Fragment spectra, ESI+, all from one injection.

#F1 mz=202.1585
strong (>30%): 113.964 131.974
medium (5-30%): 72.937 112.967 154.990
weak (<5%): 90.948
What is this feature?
Reads as inorganic or metal-containing ion. tR 8.1 min.

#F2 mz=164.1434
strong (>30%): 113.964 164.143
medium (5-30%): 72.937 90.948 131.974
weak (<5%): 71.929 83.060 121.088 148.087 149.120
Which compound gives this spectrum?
Reads as inorganic or metal-containing ion. tR 8.1 min.

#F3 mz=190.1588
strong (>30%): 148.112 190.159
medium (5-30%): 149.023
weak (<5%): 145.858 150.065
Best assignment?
Ion C13H20N+, likely [M+H]+ of C13H19N; structure open. tR 8.2 min.
Peaks: 148.112 C10H14N+ | 190.159 precursor

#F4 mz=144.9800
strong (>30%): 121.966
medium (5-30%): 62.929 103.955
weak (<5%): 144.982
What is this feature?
Reads as inorganic or metal-containing ion. A better scan would help confirm this. tR 8.2 min.

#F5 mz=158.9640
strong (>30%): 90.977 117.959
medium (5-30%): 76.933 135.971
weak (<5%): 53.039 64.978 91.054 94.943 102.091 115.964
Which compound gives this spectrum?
Reads as inorganic or metal-containing ion. tR 8.2 min.

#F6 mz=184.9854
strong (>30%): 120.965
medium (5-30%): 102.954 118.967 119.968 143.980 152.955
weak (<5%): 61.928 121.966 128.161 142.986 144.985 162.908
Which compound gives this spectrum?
Reads as inorganic or metal-containing ion. tR 8.2 min.

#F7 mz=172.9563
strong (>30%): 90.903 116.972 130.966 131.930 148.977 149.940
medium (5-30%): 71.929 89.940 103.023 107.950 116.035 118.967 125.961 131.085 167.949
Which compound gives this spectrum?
Reads as inorganic or metal-containing ion. tR 8.2 min.

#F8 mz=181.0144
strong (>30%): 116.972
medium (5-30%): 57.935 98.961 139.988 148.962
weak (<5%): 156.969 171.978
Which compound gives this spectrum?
Reads as inorganic or metal-containing ion. tR 8.1 min.

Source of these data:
MS platform: Q Exactive
Study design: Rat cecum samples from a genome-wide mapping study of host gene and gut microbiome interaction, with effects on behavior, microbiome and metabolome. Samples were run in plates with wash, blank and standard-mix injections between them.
Run type: blank
Method: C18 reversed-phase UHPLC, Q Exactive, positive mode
Study: SEED - Rat Cecum
